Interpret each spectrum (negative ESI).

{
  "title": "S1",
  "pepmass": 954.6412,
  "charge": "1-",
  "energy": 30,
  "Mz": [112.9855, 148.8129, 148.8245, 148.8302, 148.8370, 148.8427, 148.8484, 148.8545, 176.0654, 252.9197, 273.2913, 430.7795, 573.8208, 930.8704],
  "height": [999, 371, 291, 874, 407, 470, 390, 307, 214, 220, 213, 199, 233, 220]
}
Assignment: Tentative composition C50H94NNaO12P-. Another ion of the same compound would help confirm this. Much of the strong signal is not assigned to this ion. It comes off at 841 s.

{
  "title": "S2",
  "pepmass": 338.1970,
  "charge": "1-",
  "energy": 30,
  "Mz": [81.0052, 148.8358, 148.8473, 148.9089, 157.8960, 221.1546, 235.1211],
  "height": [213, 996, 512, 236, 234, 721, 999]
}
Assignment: Tentative composition C18H28NO5-. This scan alone may not settle the call. Much of the strong signal is not assigned to this ion. It comes off at 843 s.

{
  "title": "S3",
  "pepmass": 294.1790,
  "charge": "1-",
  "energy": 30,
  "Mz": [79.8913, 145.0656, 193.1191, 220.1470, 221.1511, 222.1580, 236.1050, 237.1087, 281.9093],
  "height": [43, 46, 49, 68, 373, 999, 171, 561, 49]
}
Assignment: Ion formula C17H25O4-; adduct and structure open. What was isolated is the M+1 isotope of that ion. It comes off at 844 s.

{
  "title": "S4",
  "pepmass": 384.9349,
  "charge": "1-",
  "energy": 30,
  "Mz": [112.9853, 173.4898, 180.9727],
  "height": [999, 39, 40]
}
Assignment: Probably not a sample metabolite as such: salt cluster ion, C6O6F9Na2-. (p = 0.96). It comes off at 845 s.

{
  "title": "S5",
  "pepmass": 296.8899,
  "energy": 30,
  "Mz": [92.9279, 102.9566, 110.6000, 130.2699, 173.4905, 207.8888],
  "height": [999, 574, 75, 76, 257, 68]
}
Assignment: Probably not a sample metabolite as such: salt cluster ion, C3H3O6Cl2Na4-. This scan alone may not settle the call. (p = 0.92) The spectrum may be mixed. It comes off at 846 s.

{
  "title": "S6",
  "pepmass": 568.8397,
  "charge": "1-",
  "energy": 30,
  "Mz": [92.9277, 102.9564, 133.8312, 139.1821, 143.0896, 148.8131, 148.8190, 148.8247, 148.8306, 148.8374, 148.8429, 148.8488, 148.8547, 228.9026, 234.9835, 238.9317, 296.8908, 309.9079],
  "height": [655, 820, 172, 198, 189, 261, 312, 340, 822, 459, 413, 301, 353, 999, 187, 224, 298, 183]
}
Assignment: Likely inorganic or metal-containing ion. (p = 0.80). It comes off at 849 s.

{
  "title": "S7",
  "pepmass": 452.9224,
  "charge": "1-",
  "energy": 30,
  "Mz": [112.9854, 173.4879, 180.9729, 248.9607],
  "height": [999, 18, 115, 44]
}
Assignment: Probably not a sample metabolite as such: salt cluster ion, C7H7O14Na6-. (p = 0.96). It comes off at 849 s.

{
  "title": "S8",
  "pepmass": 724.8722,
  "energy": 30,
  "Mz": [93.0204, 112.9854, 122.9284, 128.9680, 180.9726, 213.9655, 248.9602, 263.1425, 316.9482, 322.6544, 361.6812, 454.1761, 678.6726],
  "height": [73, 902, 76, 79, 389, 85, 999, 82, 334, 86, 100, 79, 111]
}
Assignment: Probably not a sample metabolite as such: salt cluster ion, C11H7O18F6Na8-. (p = 0.87). It comes off at 850 s.

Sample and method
Species: Helicoverpa armigera
MS platform: Thermo Fusion Tribrid Orbitrap
Preparation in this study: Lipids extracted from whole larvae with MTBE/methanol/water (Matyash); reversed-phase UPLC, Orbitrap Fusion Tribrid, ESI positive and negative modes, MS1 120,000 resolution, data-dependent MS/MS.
Material: whole larvae
Method: negative mode
Treatment: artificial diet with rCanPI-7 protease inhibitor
Medium: artificial diet
Time: late response (48 h)
Data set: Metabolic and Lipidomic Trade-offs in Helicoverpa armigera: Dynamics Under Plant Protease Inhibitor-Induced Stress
